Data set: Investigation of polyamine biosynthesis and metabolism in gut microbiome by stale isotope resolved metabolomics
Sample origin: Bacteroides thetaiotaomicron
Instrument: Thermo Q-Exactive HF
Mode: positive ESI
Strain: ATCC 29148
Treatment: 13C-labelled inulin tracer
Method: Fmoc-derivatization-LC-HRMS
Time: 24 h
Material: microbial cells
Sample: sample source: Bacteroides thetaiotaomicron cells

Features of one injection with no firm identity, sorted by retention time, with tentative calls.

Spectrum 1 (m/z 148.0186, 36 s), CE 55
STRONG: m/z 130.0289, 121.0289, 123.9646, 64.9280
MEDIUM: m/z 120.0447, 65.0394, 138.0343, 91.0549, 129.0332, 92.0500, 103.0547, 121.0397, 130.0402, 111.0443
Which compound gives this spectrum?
No confident formula. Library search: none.

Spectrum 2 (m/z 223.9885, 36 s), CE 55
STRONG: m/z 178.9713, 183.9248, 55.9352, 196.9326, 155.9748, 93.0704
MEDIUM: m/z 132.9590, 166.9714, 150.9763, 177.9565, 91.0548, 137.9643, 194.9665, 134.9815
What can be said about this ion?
Reads as inorganic or metal-containing ion. The spectrum may be mixed.

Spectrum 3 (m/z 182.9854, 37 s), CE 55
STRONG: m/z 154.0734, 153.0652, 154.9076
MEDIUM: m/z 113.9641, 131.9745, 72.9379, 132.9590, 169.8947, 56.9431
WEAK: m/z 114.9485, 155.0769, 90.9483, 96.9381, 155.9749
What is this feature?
Reads as inorganic or metal-containing ion.

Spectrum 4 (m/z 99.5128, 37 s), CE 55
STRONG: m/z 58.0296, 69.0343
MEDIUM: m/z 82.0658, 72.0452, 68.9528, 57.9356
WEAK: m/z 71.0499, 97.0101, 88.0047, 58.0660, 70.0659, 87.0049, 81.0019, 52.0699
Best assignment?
No confident formula. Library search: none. The spectrum may be mixed.

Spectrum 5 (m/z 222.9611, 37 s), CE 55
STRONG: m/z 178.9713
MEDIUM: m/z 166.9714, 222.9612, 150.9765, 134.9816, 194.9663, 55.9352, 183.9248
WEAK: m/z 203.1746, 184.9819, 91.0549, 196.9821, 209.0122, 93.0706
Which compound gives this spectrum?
Reads as inorganic or metal-containing ion.

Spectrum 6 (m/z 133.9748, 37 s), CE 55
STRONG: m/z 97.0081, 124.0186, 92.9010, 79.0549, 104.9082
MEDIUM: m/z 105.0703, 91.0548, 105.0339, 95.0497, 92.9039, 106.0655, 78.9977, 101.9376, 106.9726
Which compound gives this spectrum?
No confident formula. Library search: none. The spectrum may be mixed.

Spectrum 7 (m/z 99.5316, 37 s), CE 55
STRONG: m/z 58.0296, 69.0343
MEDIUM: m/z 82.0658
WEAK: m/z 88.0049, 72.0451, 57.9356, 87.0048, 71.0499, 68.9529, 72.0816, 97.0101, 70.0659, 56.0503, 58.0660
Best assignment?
No confident formula. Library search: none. The spectrum may be mixed.

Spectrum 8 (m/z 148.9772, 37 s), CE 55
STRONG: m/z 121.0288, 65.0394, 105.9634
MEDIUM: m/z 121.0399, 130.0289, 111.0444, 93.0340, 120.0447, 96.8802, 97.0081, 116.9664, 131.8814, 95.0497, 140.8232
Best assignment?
No confident formula. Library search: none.

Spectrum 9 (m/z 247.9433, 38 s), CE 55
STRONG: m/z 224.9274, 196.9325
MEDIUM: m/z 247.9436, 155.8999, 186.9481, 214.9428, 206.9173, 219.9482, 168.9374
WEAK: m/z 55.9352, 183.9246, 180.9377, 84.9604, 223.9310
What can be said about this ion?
Reads as inorganic or metal-containing ion.

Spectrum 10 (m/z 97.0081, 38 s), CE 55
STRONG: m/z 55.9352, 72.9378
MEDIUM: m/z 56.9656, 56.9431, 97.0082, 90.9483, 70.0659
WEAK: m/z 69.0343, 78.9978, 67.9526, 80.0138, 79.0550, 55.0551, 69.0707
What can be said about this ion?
Reads as inorganic or metal-containing ion.

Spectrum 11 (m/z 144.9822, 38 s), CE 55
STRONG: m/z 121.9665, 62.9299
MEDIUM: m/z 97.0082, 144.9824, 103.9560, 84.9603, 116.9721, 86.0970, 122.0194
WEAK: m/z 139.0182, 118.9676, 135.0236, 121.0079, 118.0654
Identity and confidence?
Reads as inorganic or metal-containing ion.

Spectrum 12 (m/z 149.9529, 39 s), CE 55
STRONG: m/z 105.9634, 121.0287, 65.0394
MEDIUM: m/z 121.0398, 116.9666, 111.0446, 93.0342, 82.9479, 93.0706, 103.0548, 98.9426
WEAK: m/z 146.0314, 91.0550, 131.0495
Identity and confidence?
Losses from the precursor: CO2 to 105.9634. No confident formula. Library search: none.

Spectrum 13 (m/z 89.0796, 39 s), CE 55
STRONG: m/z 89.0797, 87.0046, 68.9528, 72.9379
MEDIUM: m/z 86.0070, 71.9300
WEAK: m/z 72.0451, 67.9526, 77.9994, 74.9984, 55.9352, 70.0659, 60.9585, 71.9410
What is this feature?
No confident formula. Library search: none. The spectrum may be mixed.

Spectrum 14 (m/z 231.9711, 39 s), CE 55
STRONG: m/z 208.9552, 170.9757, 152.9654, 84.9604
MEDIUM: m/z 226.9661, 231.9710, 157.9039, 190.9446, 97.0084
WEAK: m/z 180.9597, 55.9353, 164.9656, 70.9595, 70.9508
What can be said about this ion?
Reads as inorganic or metal-containing ion.

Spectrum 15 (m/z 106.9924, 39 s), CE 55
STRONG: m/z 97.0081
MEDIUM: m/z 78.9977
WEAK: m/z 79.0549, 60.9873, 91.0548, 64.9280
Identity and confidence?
Reads as aluminium adduct ion (AlCH4O4+).
